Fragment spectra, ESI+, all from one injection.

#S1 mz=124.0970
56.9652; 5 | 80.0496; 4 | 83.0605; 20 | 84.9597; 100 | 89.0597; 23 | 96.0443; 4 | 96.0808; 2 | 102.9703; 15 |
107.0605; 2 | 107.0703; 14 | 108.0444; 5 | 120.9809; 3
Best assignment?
Ion formula C4H14NO3+; adduct and structure open. RT 0.3 min.

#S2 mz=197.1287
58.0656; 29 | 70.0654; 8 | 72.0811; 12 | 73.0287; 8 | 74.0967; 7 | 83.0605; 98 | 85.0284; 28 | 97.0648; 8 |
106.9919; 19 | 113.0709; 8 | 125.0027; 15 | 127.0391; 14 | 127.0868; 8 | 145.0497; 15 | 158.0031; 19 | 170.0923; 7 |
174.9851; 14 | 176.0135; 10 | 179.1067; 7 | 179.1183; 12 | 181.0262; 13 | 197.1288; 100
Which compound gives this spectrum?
Candidate ion formulas, none certain: C10H17N2O2+ 0.78. If C10H17N2O2+: assigned ions: 179.1183 C10H15N2O+, 127.0868 C6H11N2O+, 113.0709 C5H9N2O+, 97.0648 C6H9O+, 85.0284 C4H5O2+, 83.0605 C4H7N2+, 74.0967 C4H12N+, 73.0287 C3H5O2+, 72.0811 C4H10N+, 70.0654 C4H8N+, 58.0656 C3H8N+. Mass differences fit H2O to 179.1183. RT 0.4 min.

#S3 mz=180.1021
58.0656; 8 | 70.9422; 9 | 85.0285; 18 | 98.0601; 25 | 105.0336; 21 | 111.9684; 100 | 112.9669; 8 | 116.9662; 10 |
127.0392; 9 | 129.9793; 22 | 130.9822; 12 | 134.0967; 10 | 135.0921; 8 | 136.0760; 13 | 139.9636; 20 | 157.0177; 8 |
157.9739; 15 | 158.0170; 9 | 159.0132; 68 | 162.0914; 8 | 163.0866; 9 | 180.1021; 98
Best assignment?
C10H14NO2+; most likely C10H13NO2 as [M+H]+. No structure assigned. Much of the strong signal is not assigned to this ion. RT 0.4 min.

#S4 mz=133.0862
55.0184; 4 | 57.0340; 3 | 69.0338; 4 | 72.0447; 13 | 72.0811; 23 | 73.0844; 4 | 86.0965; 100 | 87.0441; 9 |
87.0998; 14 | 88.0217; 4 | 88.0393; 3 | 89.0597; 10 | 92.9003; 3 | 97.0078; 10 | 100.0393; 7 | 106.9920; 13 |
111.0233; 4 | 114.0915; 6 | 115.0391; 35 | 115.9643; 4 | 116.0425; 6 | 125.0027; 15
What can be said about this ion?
Low-mass fragments fit 89.0597 C4H9O2+, 87.0441 C4H7O2+, 72.0811 C4H10N+, 72.0447 C3H6NO+. RT 0.4 min.

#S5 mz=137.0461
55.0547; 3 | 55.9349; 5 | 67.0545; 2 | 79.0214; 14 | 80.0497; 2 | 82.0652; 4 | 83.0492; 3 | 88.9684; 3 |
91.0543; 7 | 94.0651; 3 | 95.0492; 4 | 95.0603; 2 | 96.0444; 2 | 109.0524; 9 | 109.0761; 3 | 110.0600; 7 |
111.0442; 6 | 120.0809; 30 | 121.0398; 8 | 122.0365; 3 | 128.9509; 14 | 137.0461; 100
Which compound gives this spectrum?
Ion formula C5H5N4O+; adduct and structure open. A better scan would help confirm this. RT 0.3 min.

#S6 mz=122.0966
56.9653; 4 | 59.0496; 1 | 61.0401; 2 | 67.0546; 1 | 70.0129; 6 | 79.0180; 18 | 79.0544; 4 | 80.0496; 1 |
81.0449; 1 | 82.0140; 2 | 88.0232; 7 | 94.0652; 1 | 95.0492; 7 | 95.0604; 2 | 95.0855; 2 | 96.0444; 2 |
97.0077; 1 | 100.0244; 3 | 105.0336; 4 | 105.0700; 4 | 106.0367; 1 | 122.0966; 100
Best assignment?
Ion formula C8H12N+; adduct and structure open. A better scan would help confirm this. RT 0.4 min.

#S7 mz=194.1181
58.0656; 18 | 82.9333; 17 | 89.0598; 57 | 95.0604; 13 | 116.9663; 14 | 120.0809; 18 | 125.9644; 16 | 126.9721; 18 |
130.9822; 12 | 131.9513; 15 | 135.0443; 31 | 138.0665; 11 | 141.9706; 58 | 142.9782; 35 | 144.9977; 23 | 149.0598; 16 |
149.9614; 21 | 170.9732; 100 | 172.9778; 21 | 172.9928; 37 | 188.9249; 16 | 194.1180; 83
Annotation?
Best ion formula, uncertain: C11H16NO2+. A better scan would help confirm this. Much of the strong signal is not assigned to this ion. RT 0.4 min.

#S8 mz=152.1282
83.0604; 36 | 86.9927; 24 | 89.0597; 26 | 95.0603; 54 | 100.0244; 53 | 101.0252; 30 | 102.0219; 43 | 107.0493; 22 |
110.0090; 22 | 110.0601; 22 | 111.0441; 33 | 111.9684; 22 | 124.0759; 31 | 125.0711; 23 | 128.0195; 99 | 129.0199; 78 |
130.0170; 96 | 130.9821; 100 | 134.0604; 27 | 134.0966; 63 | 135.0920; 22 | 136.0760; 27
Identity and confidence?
Best ion formula, uncertain: C6H18NO3+. The call may need more than this one scan. Much of the strong signal is not assigned to this ion. RT 0.3 min.

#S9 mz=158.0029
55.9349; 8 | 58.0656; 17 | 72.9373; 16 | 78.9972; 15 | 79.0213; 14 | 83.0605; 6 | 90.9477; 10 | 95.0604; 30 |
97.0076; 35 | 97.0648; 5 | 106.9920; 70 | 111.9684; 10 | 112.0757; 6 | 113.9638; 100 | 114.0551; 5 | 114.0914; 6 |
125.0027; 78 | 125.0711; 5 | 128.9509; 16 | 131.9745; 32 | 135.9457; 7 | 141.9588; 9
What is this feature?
Likely inorganic or metal-containing ion. A better scan would help confirm this. RT 0.3 min.

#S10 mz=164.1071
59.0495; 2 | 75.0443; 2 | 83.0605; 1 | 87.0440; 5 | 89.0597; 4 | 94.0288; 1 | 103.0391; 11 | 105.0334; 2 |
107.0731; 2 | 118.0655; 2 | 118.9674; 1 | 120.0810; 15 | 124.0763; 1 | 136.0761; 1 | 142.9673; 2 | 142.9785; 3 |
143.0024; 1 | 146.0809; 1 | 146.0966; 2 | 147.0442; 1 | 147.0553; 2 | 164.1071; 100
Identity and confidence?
C10H14NO+; most likely C10H13NO as [M+H]+. No structure assigned. RT 0.4 min.

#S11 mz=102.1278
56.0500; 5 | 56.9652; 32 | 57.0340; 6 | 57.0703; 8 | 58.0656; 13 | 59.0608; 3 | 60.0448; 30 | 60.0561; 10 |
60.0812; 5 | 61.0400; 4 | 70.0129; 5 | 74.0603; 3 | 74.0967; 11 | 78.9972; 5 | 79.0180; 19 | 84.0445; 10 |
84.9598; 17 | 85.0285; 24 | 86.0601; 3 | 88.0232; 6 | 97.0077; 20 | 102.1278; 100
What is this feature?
C6H16N+; most likely C6H15N as [M+H]+. No structure assigned. RT 0.4 min.

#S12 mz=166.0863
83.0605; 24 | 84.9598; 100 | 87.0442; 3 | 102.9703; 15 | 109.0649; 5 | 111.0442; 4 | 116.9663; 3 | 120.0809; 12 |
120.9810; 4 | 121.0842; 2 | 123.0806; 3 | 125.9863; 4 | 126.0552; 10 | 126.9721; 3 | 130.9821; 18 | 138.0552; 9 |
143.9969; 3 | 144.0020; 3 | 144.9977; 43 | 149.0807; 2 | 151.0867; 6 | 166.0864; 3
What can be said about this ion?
Ion formula C9H12NO2+; adduct and structure open. A better scan would help confirm this. Much of the strong signal is not assigned to this ion. RT 0.4 min.

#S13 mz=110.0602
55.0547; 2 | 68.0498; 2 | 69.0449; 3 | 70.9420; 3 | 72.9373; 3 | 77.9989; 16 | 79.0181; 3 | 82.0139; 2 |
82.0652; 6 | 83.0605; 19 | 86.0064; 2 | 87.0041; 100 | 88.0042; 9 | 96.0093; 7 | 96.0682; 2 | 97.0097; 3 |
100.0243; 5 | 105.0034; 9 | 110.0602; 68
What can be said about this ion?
Best ion formula, uncertain: C6H8NO+. A better scan would help confirm this. Much of the strong signal is not assigned to this ion. RT 0.3 min.

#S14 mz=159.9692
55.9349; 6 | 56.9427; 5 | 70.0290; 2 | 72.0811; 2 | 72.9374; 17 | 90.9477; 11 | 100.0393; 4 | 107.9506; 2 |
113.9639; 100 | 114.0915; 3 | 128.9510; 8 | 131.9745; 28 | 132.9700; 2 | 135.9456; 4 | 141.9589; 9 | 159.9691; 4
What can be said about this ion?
Likely inorganic or metal-containing ion. RT 0.4 min.

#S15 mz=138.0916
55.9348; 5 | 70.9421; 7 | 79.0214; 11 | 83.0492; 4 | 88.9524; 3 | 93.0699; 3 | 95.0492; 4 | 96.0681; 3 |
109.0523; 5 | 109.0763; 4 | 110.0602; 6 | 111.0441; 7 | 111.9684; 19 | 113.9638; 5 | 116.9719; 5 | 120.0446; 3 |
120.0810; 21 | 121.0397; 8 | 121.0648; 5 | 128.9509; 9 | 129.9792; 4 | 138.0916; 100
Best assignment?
C8H12NO+; most likely C8H11NO as [M+H]+. No structure assigned. RT 0.3 min.

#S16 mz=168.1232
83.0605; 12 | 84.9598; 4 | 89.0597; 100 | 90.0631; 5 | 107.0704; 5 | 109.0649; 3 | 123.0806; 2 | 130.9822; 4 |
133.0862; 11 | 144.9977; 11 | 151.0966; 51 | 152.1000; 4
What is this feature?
Tentatively Triethylene glycol, OCCOCCOCCO (C6H14O4, [M+NH4]+). Class: Organooxygen compounds. RT 0.4 min.
Candidates for C6H14O4 [M+NH4]+, with the chance of each: Triethylene glycol, OCCOCCOCCO, p=0.69 | none of these, p=0.31
Assigned peaks: 89.0597 = C4H9O2+ loss of C2H9NO2 | 107.0704 = C4H11O3+ loss of C2H7NO | 133.0862 = C6H13O3+ loss of H2O + NH3 | 151.0966 = C6H15O4+ loss of NH3

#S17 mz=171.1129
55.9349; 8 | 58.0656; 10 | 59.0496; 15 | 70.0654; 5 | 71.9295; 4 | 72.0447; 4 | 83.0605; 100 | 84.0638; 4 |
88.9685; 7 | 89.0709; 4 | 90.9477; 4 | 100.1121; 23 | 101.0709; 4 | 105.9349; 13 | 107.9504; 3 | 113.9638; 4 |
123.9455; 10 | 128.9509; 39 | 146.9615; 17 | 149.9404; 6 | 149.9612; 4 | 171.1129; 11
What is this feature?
C8H15N2O2+; most likely C8H14N2O2 as [M+H]+. No structure assigned. RT 0.3 min.
Assigned peaks: 58.0656 = C3H8N+ loss of C5H7NO2 | 59.0496 = C3H7O+ loss of C5H8N2O | 70.0654 = C4H8N+ loss of C4H7NO2 | 72.0447 = C3H6NO+ loss of C5H9NO | 83.0605 = C4H7N2+ loss of C4H8O2 | 89.0709 = C3H9N2O+ loss of C5H6O | 100.1121 = C6H14N+ loss of C2HNO2 | 171.1129 = C8H15N2O2+ precursor

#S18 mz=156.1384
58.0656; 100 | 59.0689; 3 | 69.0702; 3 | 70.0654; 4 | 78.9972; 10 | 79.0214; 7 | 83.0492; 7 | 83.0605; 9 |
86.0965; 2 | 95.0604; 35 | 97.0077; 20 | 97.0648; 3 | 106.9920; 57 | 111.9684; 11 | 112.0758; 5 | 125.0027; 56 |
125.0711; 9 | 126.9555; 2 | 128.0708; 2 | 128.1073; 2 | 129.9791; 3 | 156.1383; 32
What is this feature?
C9H18NO+; most likely C9H17NO as [M+H]+. No structure assigned. Much of the strong signal is not assigned to this ion. RT 0.3 min.

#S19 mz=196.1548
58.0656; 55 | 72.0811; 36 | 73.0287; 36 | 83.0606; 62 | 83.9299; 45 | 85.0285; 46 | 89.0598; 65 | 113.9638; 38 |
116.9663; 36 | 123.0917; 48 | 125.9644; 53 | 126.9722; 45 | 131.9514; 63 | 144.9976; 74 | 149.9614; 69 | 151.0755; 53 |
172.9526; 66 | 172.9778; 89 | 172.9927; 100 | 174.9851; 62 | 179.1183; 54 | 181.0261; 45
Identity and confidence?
Low-mass fragments fit 123.0917 C7H11N2+, 83.0606 C4H7N2+. RT 0.4 min.

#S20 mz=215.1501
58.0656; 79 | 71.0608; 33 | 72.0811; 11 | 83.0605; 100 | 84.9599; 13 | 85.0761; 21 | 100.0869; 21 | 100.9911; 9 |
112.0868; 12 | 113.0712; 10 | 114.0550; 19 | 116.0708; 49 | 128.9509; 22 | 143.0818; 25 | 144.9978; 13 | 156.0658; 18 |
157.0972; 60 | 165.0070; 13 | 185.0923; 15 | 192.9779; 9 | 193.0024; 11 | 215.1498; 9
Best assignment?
Best ion formula, uncertain: C9H19N4O2+. RT 0.3 min.
Candidates for C9H18N4O2 [M+H]+, with the chance of each: C=CCN=C(N)NCCCC(N)C(=O)O, p=0.14 | none of these, p=0.86
Assigned peaks: 58.0656 = C3H8N+ loss of C6H11N3O2 | 71.0608 = C3H7N2+ loss of C6H12N2O2 | 72.0811 = C4H10N+ loss of C5H9N3O2 | 83.0605 = C4H7N2+ loss of C5H12N2O2 | 85.0761 = C4H9N2+ loss of C5H10N2O2 | 100.0869 = C4H10N3+ loss of C5H9NO2 | 112.0868 = C5H10N3+ loss of C4H9NO2 | 113.0712 = C5H9N2O+ loss of C4H10N2O | 114.0550 = C5H8NO2+ loss of C4H11N3 | 116.0708 = C5H10NO2+ loss of C4H9N3 | 143.0818 = C6H11N2O2+ loss of C3H8N2 | 157.0972 = C7H13N2O2+ loss of C2H6N2 | 215.1498 = C9H19N4O2+ precursor

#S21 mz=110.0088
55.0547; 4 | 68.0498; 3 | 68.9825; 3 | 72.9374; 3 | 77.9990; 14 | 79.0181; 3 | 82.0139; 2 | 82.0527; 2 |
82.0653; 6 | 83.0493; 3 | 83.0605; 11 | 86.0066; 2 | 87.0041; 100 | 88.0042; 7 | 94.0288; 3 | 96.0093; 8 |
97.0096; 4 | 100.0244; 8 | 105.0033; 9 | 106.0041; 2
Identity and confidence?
Likely magnesium adduct ion: MgC3H4NO2+. RT 0.4 min.

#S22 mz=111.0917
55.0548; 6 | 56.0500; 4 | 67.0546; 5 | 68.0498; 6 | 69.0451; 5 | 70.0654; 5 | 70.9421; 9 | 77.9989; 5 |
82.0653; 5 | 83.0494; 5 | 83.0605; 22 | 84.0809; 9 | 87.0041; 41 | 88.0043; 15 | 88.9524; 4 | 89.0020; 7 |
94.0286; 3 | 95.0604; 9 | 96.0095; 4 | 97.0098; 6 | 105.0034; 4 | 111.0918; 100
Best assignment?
Best ion formula, uncertain: C6H11N2+. RT 0.3 min.

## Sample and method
Run details: blank or medium control
MassIVE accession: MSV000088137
